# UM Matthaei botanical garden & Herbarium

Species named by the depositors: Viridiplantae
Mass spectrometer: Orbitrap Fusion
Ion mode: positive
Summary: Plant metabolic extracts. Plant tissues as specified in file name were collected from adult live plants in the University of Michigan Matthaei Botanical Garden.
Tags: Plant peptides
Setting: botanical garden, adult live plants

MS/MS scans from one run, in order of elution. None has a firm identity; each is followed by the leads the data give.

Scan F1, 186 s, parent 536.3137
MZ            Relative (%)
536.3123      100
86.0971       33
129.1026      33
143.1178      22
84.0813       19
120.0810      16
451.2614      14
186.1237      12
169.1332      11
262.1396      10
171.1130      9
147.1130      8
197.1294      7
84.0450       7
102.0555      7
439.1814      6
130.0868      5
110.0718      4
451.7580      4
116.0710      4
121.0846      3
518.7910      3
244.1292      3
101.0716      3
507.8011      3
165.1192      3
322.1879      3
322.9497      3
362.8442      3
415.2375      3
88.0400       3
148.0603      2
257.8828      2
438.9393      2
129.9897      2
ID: Small ions: 171.1130 C8H15N2O2+, 147.1130 C6H15N2O2+, 130.0868 C6H12NO2+, 129.1026 C6H13N2O+, 120.0810 C8H10N+, 116.0710 C5H10NO2+, 102.0555 C4H8NO2+, 101.0716 C4H9N2O+, 88.0400 C3H6NO2+, 86.0971 C5H12N+, 84.0813 C5H10N+, 84.0450 C4H6NO+. Possible markers: 120.0810 (phenylalanine immonium), 86.0971 (leucine or isoleucine immonium), 84.0813 (lysine or pipecolate immonium). No confident formula. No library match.

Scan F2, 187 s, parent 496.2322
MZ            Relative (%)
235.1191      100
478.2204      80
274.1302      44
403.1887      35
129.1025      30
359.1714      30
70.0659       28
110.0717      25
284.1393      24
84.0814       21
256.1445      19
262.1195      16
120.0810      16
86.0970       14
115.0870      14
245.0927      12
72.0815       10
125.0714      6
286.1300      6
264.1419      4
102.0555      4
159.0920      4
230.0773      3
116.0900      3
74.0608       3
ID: Small ions: 129.1025 C6H13N2O+, 125.0714 C6H9N2O+, 120.0810 C8H10N+, 115.0870 C5H11N2O+, 86.0970 C5H12N+, 84.0814 C5H10N+, 72.0815 C4H10N+, 70.0659 C4H8N+. Possible markers: 120.0810 (phenylalanine immonium), 84.0814 (lysine or pipecolate immonium), 70.0659 (proline immonium). No confident formula. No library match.

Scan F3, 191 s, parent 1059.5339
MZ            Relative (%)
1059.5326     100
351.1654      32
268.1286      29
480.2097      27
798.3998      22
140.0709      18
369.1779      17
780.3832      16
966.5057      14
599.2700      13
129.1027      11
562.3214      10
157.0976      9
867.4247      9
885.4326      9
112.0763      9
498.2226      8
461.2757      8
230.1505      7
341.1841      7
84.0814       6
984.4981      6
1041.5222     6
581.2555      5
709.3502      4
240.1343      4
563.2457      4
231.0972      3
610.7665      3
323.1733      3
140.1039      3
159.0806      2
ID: Mass differences fit H2O to 1041.5222. Small ions: 157.0976 C7H13N2O2+, 140.0709 C7H10NO2+, 129.1027 C6H13N2O+, 112.0763 C6H10NO+, 84.0814 C5H10N+. Possible markers: 84.0814 (lysine or pipecolate immonium). No confident formula. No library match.

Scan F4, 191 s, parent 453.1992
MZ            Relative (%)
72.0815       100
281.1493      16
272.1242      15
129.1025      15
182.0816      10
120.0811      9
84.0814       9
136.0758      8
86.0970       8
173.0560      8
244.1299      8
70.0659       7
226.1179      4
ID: Small ions: 173.0560 C6H9N2O4+, 136.0758 C8H10NO+, 129.1025 C6H13N2O+, 120.0811 C8H10N+, 86.0970 C5H12N+, 84.0814 C5H10N+, 72.0815 C4H10N+, 70.0659 C4H8N+. Candidate ion formulas, none certain: C21H25N8O4+ (score 0.28, explains 100%). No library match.

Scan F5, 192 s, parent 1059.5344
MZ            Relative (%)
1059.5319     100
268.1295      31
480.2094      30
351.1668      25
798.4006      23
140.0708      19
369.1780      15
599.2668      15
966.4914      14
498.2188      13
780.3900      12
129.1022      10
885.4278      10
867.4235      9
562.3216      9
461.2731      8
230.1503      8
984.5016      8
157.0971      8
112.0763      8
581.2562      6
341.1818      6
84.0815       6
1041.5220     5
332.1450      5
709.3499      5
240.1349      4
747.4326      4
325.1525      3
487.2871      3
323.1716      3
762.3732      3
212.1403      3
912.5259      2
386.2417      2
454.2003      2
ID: Mass differences fit C2H5NO2 to 984.5016. Small ions: 140.0708 C7H10NO2+, 129.1022 C6H13N2O+, 112.0763 C6H10NO+, 84.0815 C5H10N+. Possible markers: 84.0815 (lysine or pipecolate immonium). No confident formula. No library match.

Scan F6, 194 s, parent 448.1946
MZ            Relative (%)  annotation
448.1941      100           C19H26N7O6+ precursor
259.1191      44
302.1249      20            C14H16N5O3+
301.1410      16
406.1723      15            C18H24N5O6+ loss of CH2N2
284.1143      4
319.1511      3             C14H19N6O3+
431.1675      2
430.1839      2
ID: [M+H]+ of C19H25N7O6; best candidate, uncertain: NC1=NC2NCC(CNc3ccc(C(=O)NC(CCC(=O)O)C(=O)O)cc3)NC2C(=O)N1. (p = 0.58).
Ranked candidates for C19H25N7O6 [M+H]+: NC1=NC2NCC(CNc3ccc(C(=O)NC(CCC(=O)O)C(=O)O)cc3)NC2C(=O)N1: 58%; something else: 42%

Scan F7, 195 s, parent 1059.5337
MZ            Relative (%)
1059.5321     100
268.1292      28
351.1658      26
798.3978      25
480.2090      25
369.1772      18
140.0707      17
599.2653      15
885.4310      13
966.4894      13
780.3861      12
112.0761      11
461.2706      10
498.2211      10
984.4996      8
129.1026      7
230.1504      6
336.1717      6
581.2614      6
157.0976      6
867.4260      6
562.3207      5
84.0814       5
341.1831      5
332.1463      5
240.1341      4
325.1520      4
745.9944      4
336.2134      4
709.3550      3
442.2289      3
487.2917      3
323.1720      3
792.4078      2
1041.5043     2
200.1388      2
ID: Small ions: 157.0976 C7H13N2O2+, 140.0707 C7H10NO2+, 129.1026 C6H13N2O+, 112.0761 C6H10NO+, 84.0814 C5H10N+. Possible markers: 84.0814 (lysine or pipecolate immonium). No confident formula. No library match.

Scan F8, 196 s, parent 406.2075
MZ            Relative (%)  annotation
181.0861      100           C10H13O3+
86.0971       29            C5H12N+
129.1025      24
70.0660       23            C4H8N+
72.0816       21            C4H10N+
84.0815       18            C5H10N+
110.0718      10
74.0607       5             C3H8NO+
60.0452       5             C2H6NO+
208.1175      5             C8H18NO5+
116.0710      4             C5H10NO2+
145.0494      4
120.0804      4
197.1292      4
104.0532      3
84.0449       3
385.2227      3
ID: Tentative composition C18H32NO9+. A better scan would help confirm this. (p = 0.78)

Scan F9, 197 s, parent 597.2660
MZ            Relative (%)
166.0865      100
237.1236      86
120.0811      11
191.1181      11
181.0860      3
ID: Small ions: 120.0811 C8H10N+. Candidate ion formulas, none certain: C28H41N2O12+ (score 0.41, explains 97%). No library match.

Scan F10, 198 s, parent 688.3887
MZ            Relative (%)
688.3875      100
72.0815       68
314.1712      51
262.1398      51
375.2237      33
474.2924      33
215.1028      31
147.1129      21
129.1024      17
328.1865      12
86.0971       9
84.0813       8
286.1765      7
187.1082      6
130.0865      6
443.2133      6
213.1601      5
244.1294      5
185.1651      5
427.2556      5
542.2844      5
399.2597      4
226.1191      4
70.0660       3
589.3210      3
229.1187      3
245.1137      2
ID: Small ions: 147.1129 C6H15N2O2+, 130.0865 C6H12NO2+, 129.1024 C6H13N2O+, 86.0971 C5H12N+, 84.0813 C5H10N+, 72.0815 C4H10N+. No confident formula. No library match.

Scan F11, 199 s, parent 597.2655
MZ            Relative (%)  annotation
237.1236      100           C12H17N2O3+
166.0864      100           C9H12NO2+
86.0969       53            C5H12N+
129.1027      43            C6H13N2O+
70.0659       34            C4H8N+
72.0815       31            C4H10N+
84.0815       19            C5H10N+
120.0810      17            C8H10N+
181.0866      14            C10H13O3+
163.0390      13            C9H7O3+
191.1175      12            C11H15N2O+
231.1697      11            C11H23N2O3+
434.2356      9
274.2897      7
84.0452       7             C4H6NO+
116.0709      7             C5H10NO2+
129.9614      6
71.9458       6
70.0692       6
70.0491       5
ID: Tentative composition C28H41N2O12+. Another ion of the same compound would help confirm this. (p = 0.76)

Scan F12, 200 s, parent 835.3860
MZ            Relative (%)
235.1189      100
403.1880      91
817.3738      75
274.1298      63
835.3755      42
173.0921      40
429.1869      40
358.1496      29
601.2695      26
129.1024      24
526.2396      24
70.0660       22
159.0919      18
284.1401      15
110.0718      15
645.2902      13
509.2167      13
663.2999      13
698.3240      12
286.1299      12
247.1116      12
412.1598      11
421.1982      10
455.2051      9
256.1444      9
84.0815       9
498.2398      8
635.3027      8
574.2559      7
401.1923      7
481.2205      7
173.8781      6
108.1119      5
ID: Small ions: 173.0921 C7H13N2O3+, 159.0919 C10H11N2+, 129.1024 C6H13N2O+, 84.0815 C5H10N+. Possible markers: 159.0919 (tryptophan immonium). No confident formula. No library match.

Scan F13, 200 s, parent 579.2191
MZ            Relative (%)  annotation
188.0708      100           C11H10NO2+
205.0973      41            C11H13N2O2+
213.0758      40            C10H13O5+
129.1025      9             C6H13N2O+
70.0659       6             C4H8N+
86.0970       6             C5H12N+
146.0604      5             C9H8NO+
155.0706      3
163.0389      3
ID: Tentative composition C27H35N2O12+. (p = 0.57)

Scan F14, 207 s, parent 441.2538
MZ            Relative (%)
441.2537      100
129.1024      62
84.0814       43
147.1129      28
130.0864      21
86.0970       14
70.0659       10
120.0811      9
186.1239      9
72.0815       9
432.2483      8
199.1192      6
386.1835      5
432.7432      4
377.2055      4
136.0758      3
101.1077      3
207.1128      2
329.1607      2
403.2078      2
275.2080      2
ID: Small ions: 147.1129 C6H15N2O2+, 136.0758 C8H10NO+, 130.0864 C6H12NO2+, 129.1024 C6H13N2O+, 120.0811 C8H10N+, 86.0970 C5H12N+, 84.0814 C5H10N+, 72.0815 C4H10N+, 70.0659 C4H8N+. Possible markers: 86.0970 (leucine or isoleucine immonium), 84.0814 (lysine or pipecolate immonium), 70.0659 (proline immonium). No confident formula. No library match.

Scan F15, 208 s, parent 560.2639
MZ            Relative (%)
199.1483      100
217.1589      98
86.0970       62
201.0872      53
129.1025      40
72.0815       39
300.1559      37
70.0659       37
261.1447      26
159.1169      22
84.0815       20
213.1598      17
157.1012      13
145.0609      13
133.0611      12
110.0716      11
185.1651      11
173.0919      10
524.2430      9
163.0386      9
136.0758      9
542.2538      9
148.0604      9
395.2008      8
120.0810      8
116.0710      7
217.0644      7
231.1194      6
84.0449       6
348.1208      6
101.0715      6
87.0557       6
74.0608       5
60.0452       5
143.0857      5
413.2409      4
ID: Small ions: 173.0919 C7H13N2O3+, 159.1169 C12H15+, 157.1012 C12H13+, 145.0609 C5H9N2O3+, 143.0857 C11H11+, 136.0758 C8H10NO+, 129.1025 C6H13N2O+, 120.0810 C8H10N+, 116.0710 C5H10NO2+, 110.0716 C5H8N3+, 101.0715 C4H9N2O+, 87.0557 C3H7N2O+, 86.0970 C5H12N+, 84.0815 C5H10N+, 84.0449 C4H6NO+, 74.0608 C3H8NO+, 72.0815 C4H10N+, 70.0659 C4H8N+. Possible markers: 86.0970 (leucine or isoleucine immonium), 84.0815 (lysine or pipecolate immonium), 70.0659 (proline immonium). Candidate ion formulas, none certain: C25H42N3O9S+ (score 0.10, explains 100%). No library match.

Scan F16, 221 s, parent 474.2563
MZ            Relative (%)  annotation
86.0970       100           C5H12N+
286.1402      26            C12H20N3O5+
228.1344      12            C10H18N3O3+
189.1234      11            C8H17N2O3+
70.0659       11            C4H8N+
129.1025      9             C6H13N2O+
72.0815       6             C4H10N+
84.0814       5             C5H10N+
258.1453      5             C11H20N3O4+
244.0933      4
247.1290      4
200.1398      4
229.1185      3
ID: Ion C20H36N5O8+, likely [M+H]+ of C20H35N5O8; structure open. (p = 0.83)
